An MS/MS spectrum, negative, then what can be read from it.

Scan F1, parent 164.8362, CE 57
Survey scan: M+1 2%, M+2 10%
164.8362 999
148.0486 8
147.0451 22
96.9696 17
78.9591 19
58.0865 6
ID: Likely inorganic or metal-containing ion. This scan alone may not settle the call. Estimated probability 0.78. Observed at 391 s.

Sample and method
Organism listed for the study: Eggerthella lenta
MS platform: Thermo Q Exactive HF hybrid Orbitrap
Sample: arg group: HR; strain: 2243; sample: HR_2243_TP4i_3; chromatography: HILIC; ACQUITY UPLC BEH Amide (150 x 2.1mm,1.7um); time point: TP4
Project: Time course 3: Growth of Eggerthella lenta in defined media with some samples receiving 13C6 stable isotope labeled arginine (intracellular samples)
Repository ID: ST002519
